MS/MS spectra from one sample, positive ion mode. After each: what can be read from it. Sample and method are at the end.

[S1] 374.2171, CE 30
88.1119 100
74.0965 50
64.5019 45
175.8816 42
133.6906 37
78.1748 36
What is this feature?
Tentative composition C18H32NO7+. This scan alone may not settle the call. Much of the strong signal is not assigned to this ion. The spectrum may be mixed. Observed at 8.2 min.

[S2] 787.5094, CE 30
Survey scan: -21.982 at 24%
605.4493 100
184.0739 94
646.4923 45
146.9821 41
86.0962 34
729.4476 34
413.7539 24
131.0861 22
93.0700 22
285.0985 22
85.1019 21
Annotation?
Composition C45H73NO8P+; not identified further. Class: Glycerophospholipids. What was isolated is the M+1 isotope of that ion. Observed at 8.2 min.

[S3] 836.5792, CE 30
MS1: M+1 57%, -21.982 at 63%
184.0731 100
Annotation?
Tentative composition C47H83NO9P+. Observed at 8.2 min.
Peak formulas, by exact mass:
184.0731 = C5H15NO4P+

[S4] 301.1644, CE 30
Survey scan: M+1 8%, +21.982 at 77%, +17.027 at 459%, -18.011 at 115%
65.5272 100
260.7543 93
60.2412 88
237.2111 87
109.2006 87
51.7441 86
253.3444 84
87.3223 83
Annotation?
Tentative composition C15H25O6+. This ion alone may not settle the call. Much of the strong signal is not assigned to this ion. Observed at 8.2 min.

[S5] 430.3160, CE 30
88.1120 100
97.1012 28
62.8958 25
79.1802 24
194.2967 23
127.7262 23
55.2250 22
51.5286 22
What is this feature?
Tentative composition C23H44NO6+. This ion alone may not settle the call. Much of the strong signal is not assigned to this ion. The spectrum may be mixed. Observed at 8.2 min.

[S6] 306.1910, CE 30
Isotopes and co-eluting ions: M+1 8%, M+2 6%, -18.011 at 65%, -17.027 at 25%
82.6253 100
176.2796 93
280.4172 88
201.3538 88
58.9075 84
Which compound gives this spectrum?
Tentative composition C14H28NO6+. This scan alone may not settle the call. Much of the strong signal is not assigned to this ion. Observed at 8.2 min.

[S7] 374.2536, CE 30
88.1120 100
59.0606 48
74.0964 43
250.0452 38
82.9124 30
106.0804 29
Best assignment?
Tentative composition C19H36NO6+. This scan alone may not settle the call. Much of the strong signal is not assigned to this ion. The spectrum may be mixed. Observed at 8.2 min.

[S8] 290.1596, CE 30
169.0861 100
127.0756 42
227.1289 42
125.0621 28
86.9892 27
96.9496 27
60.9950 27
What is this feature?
Composition C13H24NO6+; not identified further. This scan alone may not settle the call. The spectrum may be mixed. Observed at 8.2 min.

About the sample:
Species: Caenorhabditis elegans
Mass spectrometer: Thermo Orbitrap ID-X Tribrid
Time: day 1 adult
Material: whole worms (day 1 adults)
Medium: NGM plates with OP50, 51 mM NaCl
Genotype: osm-8(dr170) mutant
Method: positive mode lipidomics, C18
Sample metadata: sample source: C.Elegans tissue
Data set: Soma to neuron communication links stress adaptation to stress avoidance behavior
